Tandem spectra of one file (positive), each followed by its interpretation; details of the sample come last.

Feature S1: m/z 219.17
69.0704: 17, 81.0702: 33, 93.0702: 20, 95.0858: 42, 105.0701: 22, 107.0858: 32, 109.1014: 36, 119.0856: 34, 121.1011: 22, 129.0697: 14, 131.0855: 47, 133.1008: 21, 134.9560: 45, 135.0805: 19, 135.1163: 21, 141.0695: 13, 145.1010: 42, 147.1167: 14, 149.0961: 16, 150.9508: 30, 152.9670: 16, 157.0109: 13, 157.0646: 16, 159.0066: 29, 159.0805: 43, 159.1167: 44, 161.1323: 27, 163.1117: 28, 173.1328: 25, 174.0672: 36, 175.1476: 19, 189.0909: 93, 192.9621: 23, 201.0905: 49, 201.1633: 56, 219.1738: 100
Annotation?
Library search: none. Formula: undetermined. Fragments with one fitting formula: 69.0704 C5H9+. RT = 240 s

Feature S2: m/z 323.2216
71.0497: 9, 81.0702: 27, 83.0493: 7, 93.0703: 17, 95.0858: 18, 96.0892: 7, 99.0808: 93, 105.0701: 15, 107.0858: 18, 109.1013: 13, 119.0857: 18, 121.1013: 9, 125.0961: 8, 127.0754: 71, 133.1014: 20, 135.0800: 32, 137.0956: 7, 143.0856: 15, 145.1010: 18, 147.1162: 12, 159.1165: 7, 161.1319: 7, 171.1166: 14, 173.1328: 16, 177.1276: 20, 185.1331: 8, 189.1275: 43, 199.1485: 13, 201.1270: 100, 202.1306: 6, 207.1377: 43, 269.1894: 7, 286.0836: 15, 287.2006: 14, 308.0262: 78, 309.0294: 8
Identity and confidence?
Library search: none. Formula: undetermined. Fragments with one fitting formula: 173.1328 C13H17+, 159.1165 C12H15+, 145.1010 C11H13+, 127.0754 C7H11O2+, 125.0961 C8H13O+, 119.0857 C9H11+, 109.1013 C8H13+, 107.0858 C8H11+, 105.0701 C8H9+, 99.0808 C6H11O+, 95.0858 C7H11+, 93.0703 C7H9+, 83.0493 C5H7O+, 81.0702 C6H9+, 71.0497 C4H7O+. RT = 236 s

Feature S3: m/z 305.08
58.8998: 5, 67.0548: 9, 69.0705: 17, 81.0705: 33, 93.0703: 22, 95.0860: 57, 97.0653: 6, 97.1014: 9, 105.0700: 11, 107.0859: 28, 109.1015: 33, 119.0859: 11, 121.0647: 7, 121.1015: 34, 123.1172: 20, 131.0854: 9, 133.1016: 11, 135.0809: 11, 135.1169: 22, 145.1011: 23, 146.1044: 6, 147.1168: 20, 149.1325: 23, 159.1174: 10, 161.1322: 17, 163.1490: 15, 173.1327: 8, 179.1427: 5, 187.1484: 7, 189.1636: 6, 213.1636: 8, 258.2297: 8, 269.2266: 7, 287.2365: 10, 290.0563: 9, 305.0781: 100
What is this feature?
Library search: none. Formula: undetermined. Fragments with one fitting formula: 149.1325 C11H17+, 145.1011 C11H13+, 135.0809 C9H11O+, 131.0854 C10H11+, 121.0647 C8H9O+, 119.0859 C9H11+, 109.1015 C8H13+, 107.0859 C8H11+, 105.0700 C8H9+, 97.1014 C7H13+, 97.0653 C6H9O+, 95.0860 C7H11+, 93.0703 C7H9+, 81.0705 C6H9+, 69.0705 C5H9+, 67.0548 C5H7+. RT = 243 s

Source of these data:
Organism or sample type: Euphorbiaceae
MS platform: Q-Exactive Plus
Preparation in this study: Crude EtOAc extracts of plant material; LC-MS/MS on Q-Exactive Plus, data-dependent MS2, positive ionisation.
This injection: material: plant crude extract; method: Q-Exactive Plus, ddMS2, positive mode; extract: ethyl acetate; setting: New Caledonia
Project: New Caledonian Euphorbiaceae part2
